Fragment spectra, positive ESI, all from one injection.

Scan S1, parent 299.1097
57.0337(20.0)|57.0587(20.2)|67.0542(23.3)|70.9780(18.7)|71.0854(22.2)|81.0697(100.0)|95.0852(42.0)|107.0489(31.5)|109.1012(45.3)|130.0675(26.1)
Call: Likely Triethyl citrate, CCOC(=O)CC(O)(CC(=O)OCC)C(=O)OCC (C12H20O7, [M+Na]+). Another ion of the same compound would help confirm this. Observed at 10.9 min.
Assigned peaks: 109.1012: C8H13+ | 107.0489: C7H7O+ | 95.0852: C7H11+ | 81.0697: C6H9+ | 71.0854: C5H11+ | 67.0542: C5H7+ | 57.0337: C3H5O+

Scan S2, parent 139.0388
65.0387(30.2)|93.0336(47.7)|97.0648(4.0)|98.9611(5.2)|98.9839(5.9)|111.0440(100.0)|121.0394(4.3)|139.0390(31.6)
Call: [M+H]+ of C7H6O3; best candidate, uncertain: 3,4-Dihydroxybenzaldehyde, O=Cc1ccc(O)c(O)c1. Observed at 11.3 min.
Assigned peaks: 139.0390: C7H7O3+ precursor | 111.0440: C6H7O2+ (loss of CO) | 93.0336: C6H5O+ (loss of CH2O2) | 65.0387: C5H5+ (loss of C2H2O3)
Possible structures for C7H6O3 [M+H]+ (probability): 3,4-Dihydroxybenzaldehyde, O=Cc1ccc(O)c(O)c1 0.59 | 2,3-Dihydroxybenzaldehyde, O=Cc1cccc(O)c1O 0.06 | 2,5-Dihydroxybenzaldehyde, O=Cc1cc(O)ccc1O 0.04 | other 0.31

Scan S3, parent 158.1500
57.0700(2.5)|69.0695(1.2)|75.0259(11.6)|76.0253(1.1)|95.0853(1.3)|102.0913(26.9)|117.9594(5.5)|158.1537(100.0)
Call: Unassigned. Observed at 11.3 min.

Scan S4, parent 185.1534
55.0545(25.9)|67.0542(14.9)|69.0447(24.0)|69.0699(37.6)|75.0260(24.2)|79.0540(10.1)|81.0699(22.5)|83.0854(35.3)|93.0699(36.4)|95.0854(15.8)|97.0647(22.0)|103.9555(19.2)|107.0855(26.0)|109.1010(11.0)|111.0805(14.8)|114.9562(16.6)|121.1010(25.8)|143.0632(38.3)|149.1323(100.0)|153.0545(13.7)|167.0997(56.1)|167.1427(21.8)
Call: Likely formula C11H20O2 ([M+H]+, ion C11H21O2+). Observed at 10.9 min.
Assigned peaks: 167.1427: C11H19O+ (loss of H2O) | 149.1323: C11H17+ (loss of 2 H2O) | 121.1010: C9H13+ (loss of C2H8O2) | 111.0805: C7H11O+ (loss of C4H10O) | 109.1010: C8H13+ (loss of C3H8O2) | 107.0855: C8H11+ (loss of C3H10O2) | 97.0647: C6H9O+ (loss of C5H12O) | 95.0854: C7H11+ (loss of C4H10O2) | 93.0699: C7H9+ (loss of C4H12O2) | 83.0854: C6H11+ | 81.0699: C6H9+ | 79.0540: C6H7+ | 69.0699: C5H9+ | 67.0542: C5H7+ | 55.0545: C4H7+

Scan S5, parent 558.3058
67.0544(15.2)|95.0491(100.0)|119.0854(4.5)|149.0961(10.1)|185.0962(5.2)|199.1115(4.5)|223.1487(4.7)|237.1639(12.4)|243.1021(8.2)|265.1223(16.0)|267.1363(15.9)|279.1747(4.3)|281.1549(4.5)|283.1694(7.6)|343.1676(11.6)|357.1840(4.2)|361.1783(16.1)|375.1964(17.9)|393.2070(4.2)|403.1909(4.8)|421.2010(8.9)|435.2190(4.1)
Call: Low-mass fragments fit 149.0961 C10H13O+, 95.0491 C6H7O+, 67.0544 C5H7+. Observed at 10.9 min.

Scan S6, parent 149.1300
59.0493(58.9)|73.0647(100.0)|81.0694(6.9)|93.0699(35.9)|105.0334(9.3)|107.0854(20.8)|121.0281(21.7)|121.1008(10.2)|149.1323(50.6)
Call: Low-mass fragments fit 59.0493 C3H7O+. Observed at 11.4 min.

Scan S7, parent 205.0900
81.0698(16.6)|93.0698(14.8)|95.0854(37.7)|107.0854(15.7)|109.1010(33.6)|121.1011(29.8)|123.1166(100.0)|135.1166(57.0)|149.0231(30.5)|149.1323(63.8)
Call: Low-mass fragments fit 123.1166 C9H15+, 109.1010 C8H13+, 95.0854 C7H11+, 81.0698 C6H9+. Observed at 11.4 min.

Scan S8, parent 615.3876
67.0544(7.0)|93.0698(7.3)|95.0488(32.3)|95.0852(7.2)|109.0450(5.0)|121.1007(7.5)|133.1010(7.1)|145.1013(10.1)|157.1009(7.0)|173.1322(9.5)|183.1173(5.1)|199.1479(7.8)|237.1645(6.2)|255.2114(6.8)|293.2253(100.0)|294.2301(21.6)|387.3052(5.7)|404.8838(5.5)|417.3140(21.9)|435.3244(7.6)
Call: Ion formula probably C36H55O8+. Observed at 10.9 min.
Assigned peaks: 435.3244: C30H43O2+ | 417.3140: C30H41O+ | 387.3052: C29H39+ | 293.2253: C22H29+ | 255.2114: C19H27+ | 237.1645: C18H21+ | 199.1479: C15H19+ | 183.1173: C14H15+ | 173.1322: C13H17+ | 157.1009: C12H13+ | 145.1013: C11H13+ | 133.1010: C10H13+ | 121.1007: C9H13+ | 95.0852: C7H11+ | 95.0488: C6H7O+ | 93.0698: C7H9+ | 67.0544: C5H7+
Possible structures for C36H54O8 [M+H]+ (probability): CC(C)=CCCC(C(=O)O)C1C(O)CC2(C)C3=CCC4C(C)(CCC(OC(=O)CC(C)(O)CC(=O)O)C4(C)C)C3=CCC12C 0.14 | other 0.86

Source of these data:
The study covers: Bacteria, Fungi
MS platform: Q Exactive Plus
Preparation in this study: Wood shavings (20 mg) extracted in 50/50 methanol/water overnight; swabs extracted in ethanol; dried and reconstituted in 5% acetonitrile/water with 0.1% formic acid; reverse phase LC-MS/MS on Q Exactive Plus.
Extract: 50% methanol soak
Material: wood shavings extract
Method: reverse phase LC-MS/MS, Q Exactive Plus
Title: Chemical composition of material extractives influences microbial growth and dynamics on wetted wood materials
